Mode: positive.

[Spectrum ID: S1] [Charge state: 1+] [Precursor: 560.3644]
83.0494 [51] "C5H7O+"
85.0650 [201] "C5H9O+"
87.0443 [548] "C4H7O2+"
89.0599 [999] "C4H9O2+"
95.0491 [60] "C6H7O+"
99.0442 [40] "C5H7O2+"
103.0389 [49] "C4H7O3+"
109.0650 [68] "C7H9O+"
111.0442 [40]
117.0912 [92] "C6H13O2+"
123.0806 [53] "C8H11O+"
127.0753 [48] "C7H11O2+"
129.0912 [297] "C7H13O2+"
131.0703 [60] "C6H11O3+"
133.0861 [636] "C6H13O3+"
137.0600 [42] "C8H9O2+"
141.0912 [94] "C8H13O2+"
151.0759 [40]
163.0755 [50] "C10H11O2+"
167.0717 [42]
173.1177 [110] "C9H17O3+"
177.1126 [131] "C8H17O4+"
$$$$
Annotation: Tentatively C=CCOCCOCCOCCOCCOCCOCCOCCOCCOCCOCCOCCO (C25H50O12, [M+NH4]+). Class: Organooxygen compounds. Confidence 0.60. It comes off at 336 s.
Structure candidates for C25H50O12 [M+NH4]+, most likely first: C=CCOCCOCCOCCOCCOCCOCCOCCOCCOCCOCCOCCO, p=0.60; not listed, p=0.40

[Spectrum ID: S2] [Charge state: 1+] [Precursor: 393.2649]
81.0702 [79] "C6H9+"
85.0651 [31]
87.0443 [129] "C4H7O2+"
89.0599 [999]
99.0806 [156] "C6H11O+"
131.0704 [32]
133.0861 [607]
143.1070 [49] "C8H15O2+"
177.1124 [106]
195.1224 [32]
239.1477 [38]
241.1229 [29]
255.1388 [31]
283.1339 [28]
283.1743 [51]
315.1240 [37]
327.2009 [33]
329.1389 [32]
329.1756 [31]
357.1711 [42]
375.1396 [43]
375.1874 [33]
$$$$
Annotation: Best ion formula, uncertain: C23H37O5+. Confidence 0.70. It comes off at 338 s.

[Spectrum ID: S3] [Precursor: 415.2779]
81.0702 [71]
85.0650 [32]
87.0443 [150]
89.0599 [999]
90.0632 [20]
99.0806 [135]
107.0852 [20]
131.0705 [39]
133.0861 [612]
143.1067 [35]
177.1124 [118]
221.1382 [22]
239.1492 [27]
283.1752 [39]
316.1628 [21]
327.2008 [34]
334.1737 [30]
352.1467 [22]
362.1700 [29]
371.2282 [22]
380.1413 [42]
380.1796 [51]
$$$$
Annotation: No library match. No formula scored well. Low-mass fragments fit 133.0861 C6H13O3+, 99.0806 C6H11O+, 89.0599 C4H9O2+, 87.0443 C4H7O2+, 81.0702 C6H9+. Often a marker: 133.0861 (polyethylene glycol unit), 89.0599 (polyethylene glycol unit); isomers are possible. It comes off at 343 s.

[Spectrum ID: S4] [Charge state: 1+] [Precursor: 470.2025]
283.1332 [306]
297.1125 [278]
301.1438 [277] "C18H21O4+ (C4H11NO6 lost)"
311.1277 [355] "C19H19O4+ (C3H13NO6 lost)"
315.1230 [297]
329.1387 [378] "C19H21O5+ (C3H11NO5 lost)"
339.1598 [291] "C21H23O4+ (CH9NO6 lost)"
343.1544 [353] "C20H23O5+ (C2H9NO5 lost)"
357.1335 [516] "C20H21O6+ (C2H11NO4 lost)"
357.1711 [281] "C21H25O5+ (CH7NO5 lost)"
371.1488 [414] "C21H23O6+ (CH9NO4 lost)"
375.1440 [564] "C20H23O7+ (C2H9NO3 lost)"
389.1598 [681] "C21H25O7+ (CH7NO3 lost)"
399.1860 [280]
403.1341 [415]
407.1697 [394] "C21H27O8+ (CH5NO2 lost)"
417.1537 [663] "C22H25O8+ (2 H2O + NH3 lost)"
417.1946 [438]
421.1468 [335]
435.1587 [999]
435.2100 [292]
453.1750 [421] "C22H29O10+ (NH3 lost)"
$$$$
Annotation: C22H32NO10+; most likely C22H28O10 as [M+NH4]+. No structure assigned. Confidence 0.94. It comes off at 344 s.

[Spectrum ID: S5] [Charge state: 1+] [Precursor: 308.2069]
83.0492 [55] "C5H7O+"
101.0598 [187] "C5H9O2+"
111.0441 [394] "C6H7O2+ (C8H23NO4 lost)"
129.0546 [225] "C6H9O3+ (C8H21NO3 lost)"
147.0652 [84] "C6H11O4+ (C8H19NO2 lost)"
183.1017 [48]
201.1121 [999]
273.1697 [439] "C14H25O5+ (H2O + NH3 lost)"
$$$$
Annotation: Composition C14H30NO6+; not identified further. Class: Fatty Acyls. Confidence 0.99. It comes off at 350 s.

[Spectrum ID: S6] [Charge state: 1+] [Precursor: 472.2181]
89.0600 [338] "C4H9O2+"
155.1069 [748] "C9H15O2+"
215.1072 [320] "C14H15O2+"
299.1281 [363]
313.1438 [514] "C19H21O4+ (C3H13NO6 lost)"
317.1382 [355]
327.1229 [310] "C19H19O5+ (C3H15NO5 lost)"
331.1547 [437] "C19H23O5+ (C3H11NO5 lost)"
341.1384 [457] "C20H21O5+ (C2H13NO5 lost)"
345.1335 [333] "C19H21O6+ (C3H13NO4 lost)"
359.1494 [651] "C20H23O6+ (C2H11NO4 lost)"
373.1648 [561] "C21H25O6+ (CH9NO4 lost)"
377.1606 [551] "C20H25O7+ (C2H9NO3 lost)"
387.1434 [393] "C21H23O7+ (CH11NO3 lost)"
391.1373 [330]
391.1764 [570] "C21H27O7+ (CH7NO3 lost)"
401.1568 [387]
405.1568 [605]
409.1943 [318]
419.1708 [908] "C22H27O8+ (2 H2O + NH3 lost)"
423.1692 [430]
437.1834 [999]
$$$$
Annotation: Composition C22H34NO10+; not identified further. Confidence 0.99. It comes off at 351 s.

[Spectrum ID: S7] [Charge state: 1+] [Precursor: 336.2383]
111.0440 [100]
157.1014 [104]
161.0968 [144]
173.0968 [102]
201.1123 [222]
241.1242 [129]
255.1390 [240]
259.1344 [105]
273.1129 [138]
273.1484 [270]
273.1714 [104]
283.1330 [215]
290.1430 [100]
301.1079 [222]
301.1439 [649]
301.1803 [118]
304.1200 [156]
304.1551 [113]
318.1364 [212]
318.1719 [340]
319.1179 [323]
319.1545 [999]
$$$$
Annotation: Best ion formula, uncertain: C16H34NO6+. This ion alone may not settle the call. Some main peaks are unassigned, so the spectrum may be mixed. It comes off at 352 s.

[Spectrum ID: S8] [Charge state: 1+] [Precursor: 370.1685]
81.0701 [80] "C6H9+"
84.0446 [749] "C4H6NO+"
85.0108 [44] "C4H5S+"
85.0650 [69] "C5H9O+"
94.0652 [177] "C6H8N+"
107.0856 [34]
109.0649 [106] "C7H9O+"
111.0264 [77] "C6H7S+"
116.0165 [47] "C4H6NOS+"
118.0321 [45] "C4H8NOS+"
127.0755 [124] "C7H11O2+"
128.0529 [999] "C6H10NS+"
167.0527 [33]
184.0792 [108] "C9H14NOS+ (C9H14O4 lost)"
275.1270 [37]
289.1428 [54] "C17H21O4+ (CH7NOS lost)"
307.1532 [58]
310.1473 [66] "C16H24NO3S+ (C2H4O2 lost)"
317.1376 [53]
335.1480 [104]
353.1585 [67]
370.1678 [101] "C18H28NO5S+ (precursor)"
$$$$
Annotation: C18H28NO5S+; most likely C18H27NO5S as [M+H]+. No structure assigned. Confidence 0.81. It comes off at 352 s.

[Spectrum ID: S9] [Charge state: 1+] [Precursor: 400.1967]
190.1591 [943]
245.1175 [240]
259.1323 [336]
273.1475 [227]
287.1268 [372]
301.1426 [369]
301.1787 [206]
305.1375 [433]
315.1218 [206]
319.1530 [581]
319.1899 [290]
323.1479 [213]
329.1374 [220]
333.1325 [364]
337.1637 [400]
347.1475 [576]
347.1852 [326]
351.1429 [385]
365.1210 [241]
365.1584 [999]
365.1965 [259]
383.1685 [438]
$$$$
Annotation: Composition C19H30NO8+; not identified further. It comes off at 354 s.

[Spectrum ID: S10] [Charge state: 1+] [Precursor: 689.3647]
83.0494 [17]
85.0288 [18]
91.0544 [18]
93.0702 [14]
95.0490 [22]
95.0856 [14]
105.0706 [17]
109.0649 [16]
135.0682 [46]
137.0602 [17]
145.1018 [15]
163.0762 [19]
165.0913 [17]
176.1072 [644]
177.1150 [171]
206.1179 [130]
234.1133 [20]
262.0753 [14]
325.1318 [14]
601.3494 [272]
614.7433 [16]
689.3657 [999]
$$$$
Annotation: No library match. Formula candidates: C36H53N2O11+ (score 0.28, explains 88%). It comes off at 360 s.

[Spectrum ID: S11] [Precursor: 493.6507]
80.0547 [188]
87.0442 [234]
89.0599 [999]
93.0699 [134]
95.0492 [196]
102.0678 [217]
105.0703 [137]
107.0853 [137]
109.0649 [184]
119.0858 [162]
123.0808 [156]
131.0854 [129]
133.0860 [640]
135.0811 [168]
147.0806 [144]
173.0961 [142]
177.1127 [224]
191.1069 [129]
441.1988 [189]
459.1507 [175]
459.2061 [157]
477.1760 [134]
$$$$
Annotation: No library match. No formula scored well. Low-mass fragments fit 133.0860 C6H13O3+, 131.0854 C10H11+, 123.0808 C8H11O+, 119.0858 C9H11+, 109.0649 C7H9O+, 107.0853 C8H11+, 105.0703 C8H9+, 95.0492 C6H7O+, 93.0699 C7H9+, 89.0599 C4H9O2+, 87.0442 C4H7O2+. Often a marker: 133.0860 (polyethylene glycol unit), 89.0599 (polyethylene glycol unit); isomers are possible. It comes off at 361 s.

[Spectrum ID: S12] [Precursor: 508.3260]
80.0547 [174]
87.0443 [196] "C4H7O2+"
89.0599 [999]
90.0630 [24]
95.0492 [22]
102.0677 [186]
113.0598 [24]
117.0913 [34]
124.0810 [106]
131.0704 [37]
133.0861 [645]
134.0894 [28]
146.0940 [53]
155.0989 [62]
164.1047 [31]
177.1125 [225]
199.1258 [97]
221.1384 [104]
283.1752 [41] "C12H27O7+"
427.1691 [22]
473.1737 [55]
491.1878 [28]
$$$$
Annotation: Best ion formula, uncertain: C28H46NO7+. A better scan would help confirm this. Confidence 0.53. It comes off at 362 s.

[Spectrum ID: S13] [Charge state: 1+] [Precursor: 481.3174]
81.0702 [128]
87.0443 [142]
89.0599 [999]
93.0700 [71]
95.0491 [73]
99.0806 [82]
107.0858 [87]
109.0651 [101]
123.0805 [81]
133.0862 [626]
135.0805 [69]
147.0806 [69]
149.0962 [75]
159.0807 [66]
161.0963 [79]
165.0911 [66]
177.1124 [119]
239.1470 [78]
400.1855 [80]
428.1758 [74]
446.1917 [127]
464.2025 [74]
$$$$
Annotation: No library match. Formula candidates: C27H45O7+ (score 0.21, explains 80%). Low-mass fragments fit 165.0911 C10H13O2+, 149.0962 C10H13O+, 135.0805 C9H11O+, 133.0862 C6H13O3+, 123.0805 C8H11O+, 109.0651 C7H9O+, 107.0858 C8H11+, 99.0806 C6H11O+, 95.0491 C6H7O+, 93.0700 C7H9+, 89.0599 C4H9O2+, 87.0443 C4H7O2+, 81.0702 C6H9+. Often a marker: 133.0862 (polyethylene glycol unit), 89.0599 (polyethylene glycol unit); isomers are possible. It comes off at 363 s.

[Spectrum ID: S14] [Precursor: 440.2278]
271.1330 [353]
299.1278 [382]
299.1647 [340] "C19H23O3+ (C3H11NO5 lost)"
313.1435 [420] "C19H21O4+ (C3H13NO4 lost)"
327.1226 [358] "C19H19O5+ (C3H15NO3 lost)"
327.1596 [441] "C20H23O4+ (C2H11NO4 lost)"
341.1380 [335] "C20H21O5+ (C2H13NO3 lost)"
341.1754 [508] "C21H25O4+ (CH9NO4 lost)"
345.1329 [418] "C19H21O6+ (C3H13NO2 lost)"
345.1706 [390] "C20H25O5+ (C2H9NO3 lost)"
359.1483 [533] "C20H23O6+ (C2H11NO2 lost)"
359.1862 [678] "C21H27O5+ (CH7NO3 lost)"
369.1700 [342] "C22H25O5+ (H9NO3 lost)"
373.1272 [358]
377.1591 [626] "C20H25O7+ (C2H9NO lost)"
377.1975 [367]
387.1414 [417]
387.1809 [925] "C22H27O6+ (2 H2O + NH3 lost)"
405.1536 [999]
405.1923 [964] "C22H29O7+ (H2O + NH3 lost)"
423.1552 [618]
423.2043 [477]
$$$$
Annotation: C22H34NO8+; most likely C22H30O8 as [M+NH4]+. No structure assigned. Confidence 0.93. It comes off at 374 s.

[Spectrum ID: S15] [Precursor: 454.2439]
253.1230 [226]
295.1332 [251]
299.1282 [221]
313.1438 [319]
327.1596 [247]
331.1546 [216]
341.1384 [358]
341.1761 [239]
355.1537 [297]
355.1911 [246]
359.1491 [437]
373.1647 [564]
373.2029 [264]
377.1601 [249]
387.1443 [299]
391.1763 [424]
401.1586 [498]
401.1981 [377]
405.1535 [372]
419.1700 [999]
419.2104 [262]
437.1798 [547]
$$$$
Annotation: Composition C23H36NO8+; not identified further. A better scan would help confirm this. Some main peaks are unassigned, so the spectrum may be mixed. It comes off at 375 s.

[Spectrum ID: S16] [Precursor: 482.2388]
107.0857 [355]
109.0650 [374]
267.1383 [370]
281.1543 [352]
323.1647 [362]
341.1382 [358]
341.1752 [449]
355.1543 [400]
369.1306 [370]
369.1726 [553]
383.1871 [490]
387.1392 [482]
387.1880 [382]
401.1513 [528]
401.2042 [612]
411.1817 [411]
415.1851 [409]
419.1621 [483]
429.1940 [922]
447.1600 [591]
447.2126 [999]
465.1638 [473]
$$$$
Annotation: Composition C24H36NO9+; not identified further. It comes off at 379 s.

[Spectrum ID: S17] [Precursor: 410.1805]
241.1228 [250] "C16H17O2+ (C4H11NO6 lost)"
255.1385 [255] "C17H19O2+ (C3H9NO6 lost)"
269.1174 [289] "C17H17O3+ (C3H11NO5 lost)"
283.1333 [280] "C18H19O3+ (C2H9NO5 lost)"
287.1281 [319] "C17H19O4+ (C3H9NO4 lost)"
297.1487 [279] "C19H21O3+ (CH7NO5 lost)"
301.1438 [340] "C18H21O4+ (C2H7NO4 lost)"
311.1644 [288]
315.1230 [391] "C18H19O5+ (C2H9NO3 lost)"
315.1594 [391] "C19H23O4+ (CH5NO4 lost)"
329.1381 [460] "C19H21O5+ (CH7NO3 lost)"
329.1753 [523]
343.1548 [249]
347.1488 [546] "C19H23O6+ (CH5NO2 lost)"
347.1863 [287]
357.1324 [310]
357.1703 [658]
361.1281 [316] "C19H21O7+ (CH7NO lost)"
375.1431 [954] "C20H23O7+ (H2O + NH3 lost)"
375.1816 [999]
393.1541 [838] "C20H25O8+ (NH3 lost)"
393.1924 [554]
$$$$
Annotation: C20H28NO8+; most likely C20H24O8 as [M+NH4]+. No structure assigned. Confidence 0.94. It comes off at 381 s.

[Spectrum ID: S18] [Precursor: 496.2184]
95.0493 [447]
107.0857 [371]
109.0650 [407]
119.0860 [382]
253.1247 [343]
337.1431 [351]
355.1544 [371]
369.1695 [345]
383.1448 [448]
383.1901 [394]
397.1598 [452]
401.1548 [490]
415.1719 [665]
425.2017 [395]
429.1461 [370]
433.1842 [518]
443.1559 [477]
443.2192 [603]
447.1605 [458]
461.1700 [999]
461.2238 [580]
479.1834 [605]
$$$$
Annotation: Composition C24H34NO10+; not identified further. It comes off at 382 s.

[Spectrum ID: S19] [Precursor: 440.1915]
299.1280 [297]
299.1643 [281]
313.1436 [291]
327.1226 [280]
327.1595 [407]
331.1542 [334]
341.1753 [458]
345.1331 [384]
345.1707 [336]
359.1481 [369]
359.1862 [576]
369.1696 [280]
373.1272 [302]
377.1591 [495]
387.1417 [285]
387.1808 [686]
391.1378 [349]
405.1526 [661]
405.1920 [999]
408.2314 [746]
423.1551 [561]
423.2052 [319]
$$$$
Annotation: C21H30NO9+; most likely C21H26O9 as [M+NH4]+. No structure assigned. It comes off at 383 s.

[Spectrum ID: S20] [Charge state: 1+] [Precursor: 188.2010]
76.0760 [999] "C3H10NO+ (C8H16 lost)"
146.0603 [177]
174.0552 [74]
188.2011 [525] "C11H26NO+ (precursor)"
$$$$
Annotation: C11H26NO+; most likely C11H25NO as [M+H]+. No structure assigned. Confidence 0.82. It comes off at 384 s.
Structure candidates for C11H25NO [M+H]+, most likely first: 3-(octan-3-ylamino)propan-1-ol, CCCCCC(CC)NCCCO, p=0.12; CCCCC(CC)COCCCN, p=0.04; not listed, p=0.84

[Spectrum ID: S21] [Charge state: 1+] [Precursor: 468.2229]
107.0857 [269] "C8H11+"
227.1073 [258] "C15H15O2+"
253.1236 [234]
267.1377 [235]
281.1537 [241]
295.1333 [239]
309.1486 [254] "C20H21O3+ (C3H13NO6 lost)"
313.1436 [242]
327.1597 [367] "C20H23O4+ (C3H11NO5 lost)"
355.1543 [467] "C21H23O5+ (C2H11NO4 lost)"
359.1490 [241] "C20H23O6+ (C3H11NO3 lost)"
369.1697 [354] "C22H25O5+ (CH9NO4 lost)"
373.1650 [488] "C21H25O6+ (C2H9NO3 lost)"
387.1820 [512]
391.1777 [287]
401.1598 [409] "C22H25O7+ (CH9NO2 lost)"
405.1965 [368]
415.1706 [596]
415.2155 [268]
419.1751 [384]
433.1876 [999]
451.2024 [460]
$$$$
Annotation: C23H34NO9+; most likely C23H30O9 as [M+NH4]+. No structure assigned. Confidence 0.94. It comes off at 387 s.

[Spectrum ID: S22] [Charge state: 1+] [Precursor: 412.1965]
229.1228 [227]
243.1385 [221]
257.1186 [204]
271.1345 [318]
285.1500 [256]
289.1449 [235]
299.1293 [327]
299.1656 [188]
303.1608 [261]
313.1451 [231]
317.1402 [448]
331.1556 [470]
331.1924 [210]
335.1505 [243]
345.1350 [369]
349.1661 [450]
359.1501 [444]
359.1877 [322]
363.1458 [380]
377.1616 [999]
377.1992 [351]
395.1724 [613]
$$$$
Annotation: C20H30NO8+; most likely C20H26O8 as [M+NH4]+. No structure assigned. It comes off at 391 s.

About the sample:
Source given for the study: Ocean Environmental Samples
MS platform: Q Exactive
Study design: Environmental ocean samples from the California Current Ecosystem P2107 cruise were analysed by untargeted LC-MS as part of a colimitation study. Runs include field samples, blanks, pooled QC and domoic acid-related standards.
Method: Q Exactive
Dataset: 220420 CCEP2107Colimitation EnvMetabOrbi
